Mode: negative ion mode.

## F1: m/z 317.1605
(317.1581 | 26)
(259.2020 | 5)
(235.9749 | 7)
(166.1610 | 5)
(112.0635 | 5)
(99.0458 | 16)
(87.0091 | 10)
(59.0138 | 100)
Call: Tentative composition C15H25O7-. The spectrum may be mixed. RT = 134 s Energy setting: 30.
Annotated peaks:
  59.0138: C2H3O2-
  87.0091: C3H3O3-
  99.0458: C5H7O2-
  317.1581: C15H25O7- precursor

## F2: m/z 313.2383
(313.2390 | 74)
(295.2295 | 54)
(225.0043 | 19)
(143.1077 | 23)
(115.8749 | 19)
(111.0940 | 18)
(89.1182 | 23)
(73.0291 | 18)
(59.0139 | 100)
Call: Tentative composition C18H33O4-. The spectrum may be mixed. RT = 134 s Energy setting: 30.
Annotated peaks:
  59.0139: C2H3O2-
  73.0291: C3H5O2-
  143.1077: C8H15O2-
  313.2390: C18H33O4- precursor

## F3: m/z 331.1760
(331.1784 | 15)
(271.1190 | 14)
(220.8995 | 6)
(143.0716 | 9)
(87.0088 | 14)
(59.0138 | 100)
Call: The ion is C16H27O7-. A better scan would help confirm this. The spectrum may be mixed. RT = 135 s Energy setting: 30.
Annotated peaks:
  59.0138: C2H3O2-
  87.0088: C3H3O3-
  143.0716: C7H11O3-
  271.1190: C13H19O6- (loss of C3H8O)
  331.1784: C16H27O7- precursor

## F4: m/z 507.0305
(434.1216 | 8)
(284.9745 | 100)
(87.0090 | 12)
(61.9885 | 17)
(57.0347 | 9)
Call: Unknown. The spectrum may be mixed. RT = 135 s Energy setting: 30.

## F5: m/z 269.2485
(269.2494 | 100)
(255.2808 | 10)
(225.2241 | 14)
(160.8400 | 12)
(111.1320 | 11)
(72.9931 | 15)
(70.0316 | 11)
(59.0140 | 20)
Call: Tentative composition C17H33O2-. A better scan would help confirm this. The spectrum may be mixed. RT = 135 s Energy setting: 30.

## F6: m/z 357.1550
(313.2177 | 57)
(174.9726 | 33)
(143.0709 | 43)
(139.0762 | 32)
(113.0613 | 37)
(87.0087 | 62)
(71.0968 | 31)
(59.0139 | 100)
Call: Tentative composition C17H25O8-. The spectrum may be mixed. RT = 135 s Energy setting: 30.
Annotated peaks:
  59.0139: C2H3O2-
  87.0087: C3H3O3-
  113.0613: C6H9O2-
  139.0762: C8H11O2-
  143.0709: C7H11O3-

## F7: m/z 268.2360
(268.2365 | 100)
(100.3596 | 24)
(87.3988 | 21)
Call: Tentative composition C17H31O2-. The selected precursor is its M+1 isotope peak. RT = 135 s Energy setting: 30.

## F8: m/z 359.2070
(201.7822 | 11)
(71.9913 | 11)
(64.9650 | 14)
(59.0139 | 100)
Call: Tentative composition C18H31O7-. The spectrum may be mixed. RT = 135 s Energy setting: 30.
Annotated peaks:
  59.0139: C2H3O2-

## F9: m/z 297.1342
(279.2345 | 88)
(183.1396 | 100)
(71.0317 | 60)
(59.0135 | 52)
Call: Tentative composition C15H21O6-. A better scan would help confirm this. The spectrum may be mixed. RT = 135 s Energy setting: 30.
Annotated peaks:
  59.0135: C2H3O2-
  183.1396: C11H19O2-

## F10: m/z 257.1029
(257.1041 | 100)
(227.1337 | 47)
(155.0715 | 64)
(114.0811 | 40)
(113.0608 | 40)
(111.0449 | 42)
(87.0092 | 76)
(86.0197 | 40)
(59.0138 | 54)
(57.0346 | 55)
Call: Tentative composition C12H17O6-. The spectrum may be mixed. RT = 136 s Energy setting: 30.
Annotated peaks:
  57.0346: C3H5O-
  59.0138: C2H3O2-
  87.0092: C3H3O3-
  111.0449: C6H7O2-
  113.0608: C6H9O2-
  155.0715: C8H11O3-
  257.1041: C12H17O6- precursor
Structure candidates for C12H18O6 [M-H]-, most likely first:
  8alpha-Acetoxy-5alpha-hydroxy-7-oxodecan-10-olide, CC(=O)OC1CC(C)OC(=O)CCC(O)CC1=O 7%
  CC(=O)CCC(C1OC1C(C)=O)C(C)(O)C(=O)O (in silico) 3%
  none of these 90%

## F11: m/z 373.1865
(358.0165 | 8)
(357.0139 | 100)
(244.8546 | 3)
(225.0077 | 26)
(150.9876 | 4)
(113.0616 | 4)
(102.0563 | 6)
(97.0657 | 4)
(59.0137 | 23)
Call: Tentative composition C18H29O8-. A better scan would help confirm this. Much of the strong signal is not assigned to this ion. The spectrum may be mixed. RT = 136 s Energy setting: 30.

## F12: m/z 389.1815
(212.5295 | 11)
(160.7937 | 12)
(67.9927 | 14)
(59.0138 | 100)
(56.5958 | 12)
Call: The ion is C18H29O9-. A better scan would help confirm this. RT = 136 s Energy setting: 30.
Annotated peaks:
  59.0138: C2H3O2-

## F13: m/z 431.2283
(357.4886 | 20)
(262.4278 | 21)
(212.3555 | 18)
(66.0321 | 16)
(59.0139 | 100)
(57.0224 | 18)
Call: The ion is C21H35O9-. A better scan would help confirm this. The spectrum may be mixed. RT = 136 s Energy setting: 30.
Annotated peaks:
  59.0139: C2H3O2-

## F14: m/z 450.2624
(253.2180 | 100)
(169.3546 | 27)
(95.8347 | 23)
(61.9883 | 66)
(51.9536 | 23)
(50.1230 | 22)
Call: Tentative composition C21H41NO7P-. RT = 136 s Energy setting: 30.
Annotated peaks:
  253.2180: C16H29O2-

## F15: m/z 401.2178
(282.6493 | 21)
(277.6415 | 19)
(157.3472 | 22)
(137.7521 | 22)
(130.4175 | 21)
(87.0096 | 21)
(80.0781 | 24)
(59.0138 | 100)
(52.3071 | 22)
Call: The ion is C20H33O8-. Much of the strong signal is not assigned to this ion. The spectrum may be mixed. RT = 136 s Energy setting: 30.

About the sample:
Organism: Caenorhabditis elegans
Mass spectrometer: Thermo Orbitrap ID-X Tribrid
This injection: method: negative mode lipidomics, C18; material: whole worms (day 1 adults); time: day 1 adult; medium: NGM plates with OP50, 51 mM NaCl; genotype: osm-8(dr170) ptr-23(dr180) double mutant; chromatography: Reversed phase; Thermo Accucore Vanquish C18+ UHPLC (100 x 2.1mm, 1.5um)
Study: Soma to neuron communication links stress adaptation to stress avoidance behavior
